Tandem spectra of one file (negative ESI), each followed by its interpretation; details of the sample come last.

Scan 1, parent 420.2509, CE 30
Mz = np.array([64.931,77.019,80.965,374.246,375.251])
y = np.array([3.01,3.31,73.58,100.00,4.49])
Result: The ion is C22H34N3O5-. This scan alone may not settle the call. tR 5.8 min.
Assigned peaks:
- 374.246: C21H32N3O3- (loss of CH2O2)

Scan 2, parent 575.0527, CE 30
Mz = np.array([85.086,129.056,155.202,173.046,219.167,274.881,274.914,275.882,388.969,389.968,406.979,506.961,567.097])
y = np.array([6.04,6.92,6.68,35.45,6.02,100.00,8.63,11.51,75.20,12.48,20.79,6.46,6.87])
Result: Reads as inorganic or metal-containing ion. The spectrum may be mixed. tR 5.8 min.

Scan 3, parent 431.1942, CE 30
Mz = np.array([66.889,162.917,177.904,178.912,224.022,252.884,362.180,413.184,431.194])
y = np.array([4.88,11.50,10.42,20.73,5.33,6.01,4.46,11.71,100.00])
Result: Ion formula probably C20H31O10-. This scan alone may not settle the call. tR 5.8 min.

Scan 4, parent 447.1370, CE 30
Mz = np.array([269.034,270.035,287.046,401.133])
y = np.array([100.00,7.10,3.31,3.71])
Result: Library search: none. Candidate ion formulas, none certain: C25H20FN2O5- (100% of fragment height). tR 5.8 min.

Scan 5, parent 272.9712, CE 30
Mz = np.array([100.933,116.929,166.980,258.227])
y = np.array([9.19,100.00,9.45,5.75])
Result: Reads as inorganic or metal-containing ion. tR 5.8 min.

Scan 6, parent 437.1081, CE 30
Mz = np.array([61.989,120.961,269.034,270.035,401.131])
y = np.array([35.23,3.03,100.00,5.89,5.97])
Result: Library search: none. Formula: undetermined. tR 5.8 min.

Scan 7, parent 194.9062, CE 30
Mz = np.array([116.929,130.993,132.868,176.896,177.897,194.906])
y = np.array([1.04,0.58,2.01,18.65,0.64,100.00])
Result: Reads as inorganic or metal-containing ion. tR 5.8 min.

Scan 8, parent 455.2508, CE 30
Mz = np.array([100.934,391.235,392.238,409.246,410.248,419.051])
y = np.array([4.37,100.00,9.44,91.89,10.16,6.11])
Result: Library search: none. Candidate ion formulas, none certain: C23H40N2O3PS- (64% of fragment height). Mass differences fit CH2O2 to 409.246, CH2O2 + H2O to 391.235. tR 5.8 min.

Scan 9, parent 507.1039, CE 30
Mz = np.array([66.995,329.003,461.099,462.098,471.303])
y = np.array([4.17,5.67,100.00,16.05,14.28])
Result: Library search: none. Candidate ion formulas, none certain: C26H18ClF2N4O3- (83% of fragment height). Mass differences fit CH2O2 to 461.099. tR 5.8 min.

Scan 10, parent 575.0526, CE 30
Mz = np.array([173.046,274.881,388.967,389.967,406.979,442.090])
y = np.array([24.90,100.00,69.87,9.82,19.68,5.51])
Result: Reads as inorganic or metal-containing ion. The spectrum may be mixed. tR 5.8 min.

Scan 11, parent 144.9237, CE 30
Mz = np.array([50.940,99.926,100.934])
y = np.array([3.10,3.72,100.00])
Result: Reads as inorganic or metal-containing ion. tR 5.9 min.

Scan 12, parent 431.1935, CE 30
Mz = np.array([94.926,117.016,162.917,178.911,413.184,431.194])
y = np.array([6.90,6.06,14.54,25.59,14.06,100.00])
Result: Ion formula probably C20H31O10-. tR 5.9 min.

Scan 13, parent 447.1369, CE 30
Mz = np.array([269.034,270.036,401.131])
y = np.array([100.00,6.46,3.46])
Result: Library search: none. Candidate ion formulas, none certain: C16H23N4O11- (100% of fragment height). tR 5.9 min.

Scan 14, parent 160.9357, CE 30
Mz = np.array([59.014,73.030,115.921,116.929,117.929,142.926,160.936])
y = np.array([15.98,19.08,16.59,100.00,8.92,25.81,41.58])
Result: Reads as inorganic or metal-containing ion. tR 5.9 min.

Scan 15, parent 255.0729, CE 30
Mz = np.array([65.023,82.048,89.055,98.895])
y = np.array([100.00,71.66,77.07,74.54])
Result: Ion formula probably C8H15O9-. The spectrum may be mixed. tR 5.9 min.

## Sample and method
Source: Thermus thermophilus
Instrument: Thermo Orbitrap Exploris 120
Method: negative ion mode
Group: thermophile
Strain: isolate AR1
Treatment: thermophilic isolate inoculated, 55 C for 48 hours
Material: sterilized milk culture
Sample: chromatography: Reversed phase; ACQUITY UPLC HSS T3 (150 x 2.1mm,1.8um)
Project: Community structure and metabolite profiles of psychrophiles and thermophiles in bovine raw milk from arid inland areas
